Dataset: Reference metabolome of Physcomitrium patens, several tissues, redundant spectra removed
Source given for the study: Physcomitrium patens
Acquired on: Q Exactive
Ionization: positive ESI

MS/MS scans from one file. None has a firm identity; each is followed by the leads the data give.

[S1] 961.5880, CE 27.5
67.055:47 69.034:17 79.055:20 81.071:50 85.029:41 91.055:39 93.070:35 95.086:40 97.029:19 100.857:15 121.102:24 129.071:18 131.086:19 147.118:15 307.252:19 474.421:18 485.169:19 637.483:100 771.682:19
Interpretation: Mass differences fit C12H20O10 to 637.483. Low-mass fragments fit 131.086 C10H11+, 129.071 C10H9+, 95.086 C7H11+, 93.070 C7H9+, 91.055 C7H7+, 85.029 C4H5O2+.

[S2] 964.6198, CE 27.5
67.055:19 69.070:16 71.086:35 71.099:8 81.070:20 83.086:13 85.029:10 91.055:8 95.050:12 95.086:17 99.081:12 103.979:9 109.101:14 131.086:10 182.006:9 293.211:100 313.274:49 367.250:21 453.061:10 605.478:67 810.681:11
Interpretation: Low-mass fragments fit 109.101 C8H13+, 99.081 C6H11O+, 95.086 C7H11+, 83.086 C6H11+, 81.070 C6H9+, 71.086 C5H11+, 69.070 C5H9+, 67.055 C5H7+.

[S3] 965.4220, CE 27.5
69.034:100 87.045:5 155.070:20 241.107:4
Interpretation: Assigned ions: 155.070 C8H11O3+, 87.045 C4H7O2+, 69.034 C4H5O+. Tentative composition C44H69O23+. Estimated probability 0.80.

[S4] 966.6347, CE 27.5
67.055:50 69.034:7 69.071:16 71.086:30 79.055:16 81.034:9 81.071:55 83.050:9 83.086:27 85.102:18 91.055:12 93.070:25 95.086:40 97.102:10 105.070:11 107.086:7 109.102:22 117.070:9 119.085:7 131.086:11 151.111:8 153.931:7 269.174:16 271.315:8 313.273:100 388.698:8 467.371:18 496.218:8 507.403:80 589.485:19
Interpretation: Low-mass fragments fit 109.102 C8H13+, 95.086 C7H11+, 93.070 C7H9+, 85.102 C6H13+, 83.086 C6H11+, 81.071 C6H9+, 71.086 C5H11+, 67.055 C5H7+.

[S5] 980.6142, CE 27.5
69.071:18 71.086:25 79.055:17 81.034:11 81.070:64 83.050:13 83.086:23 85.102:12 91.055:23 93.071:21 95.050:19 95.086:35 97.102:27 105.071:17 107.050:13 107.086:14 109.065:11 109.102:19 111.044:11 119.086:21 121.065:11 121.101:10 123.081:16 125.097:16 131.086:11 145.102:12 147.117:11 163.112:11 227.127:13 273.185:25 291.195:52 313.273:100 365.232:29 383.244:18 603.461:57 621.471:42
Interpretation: Low-mass fragments fit 119.086 C9H11+, 109.102 C8H13+, 97.102 C7H13+, 95.086 C7H11+, 91.055 C7H7+, 83.086 C6H11+, 81.070 C6H9+, 71.086 C5H11+.

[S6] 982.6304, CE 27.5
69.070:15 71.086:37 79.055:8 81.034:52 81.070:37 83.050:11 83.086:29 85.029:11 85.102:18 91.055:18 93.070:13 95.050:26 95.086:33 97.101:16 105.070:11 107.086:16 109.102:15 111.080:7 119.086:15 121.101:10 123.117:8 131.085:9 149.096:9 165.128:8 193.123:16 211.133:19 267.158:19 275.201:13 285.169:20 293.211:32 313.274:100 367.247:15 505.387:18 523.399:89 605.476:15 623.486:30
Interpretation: Low-mass fragments fit 107.086 C8H11+, 95.086 C7H11+, 95.050 C6H7O+, 91.055 C7H7+, 85.102 C6H13+, 83.086 C6H11+, 81.070 C6H9+, 81.034 C5H5O+.

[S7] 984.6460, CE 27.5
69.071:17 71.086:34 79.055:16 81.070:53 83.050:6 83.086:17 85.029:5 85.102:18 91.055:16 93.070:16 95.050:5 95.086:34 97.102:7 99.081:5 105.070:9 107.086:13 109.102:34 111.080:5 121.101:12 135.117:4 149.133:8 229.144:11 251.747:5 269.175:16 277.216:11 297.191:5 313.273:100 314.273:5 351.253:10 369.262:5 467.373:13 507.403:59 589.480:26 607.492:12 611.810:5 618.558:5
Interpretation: Low-mass fragments fit 109.102 C8H13+, 95.086 C7H11+, 91.055 C7H7+, 85.102 C6H13+, 83.086 C6H11+, 81.070 C6H9+, 71.086 C5H11+, 69.071 C5H9+.

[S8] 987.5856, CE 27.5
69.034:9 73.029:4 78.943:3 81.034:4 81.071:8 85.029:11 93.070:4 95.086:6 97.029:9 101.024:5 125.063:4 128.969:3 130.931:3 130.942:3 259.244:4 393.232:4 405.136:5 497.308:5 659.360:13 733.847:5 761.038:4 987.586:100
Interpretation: Low-mass fragments fit 97.029 C5H5O2+, 95.086 C7H11+, 93.070 C7H9+, 81.034 C5H5O+.

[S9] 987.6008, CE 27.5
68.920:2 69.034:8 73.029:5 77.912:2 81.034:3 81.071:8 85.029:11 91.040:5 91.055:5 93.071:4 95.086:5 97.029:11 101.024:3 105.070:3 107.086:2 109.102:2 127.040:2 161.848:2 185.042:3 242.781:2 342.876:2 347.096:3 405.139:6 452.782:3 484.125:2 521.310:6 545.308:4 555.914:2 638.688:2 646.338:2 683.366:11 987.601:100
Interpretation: Low-mass fragments fit 105.070 C8H9+, 97.029 C5H5O2+, 95.086 C7H11+, 93.071 C7H9+, 91.055 C7H7+, 91.040 C3H7O3+, 85.029 C4H5O2+, 81.034 C5H5O+.
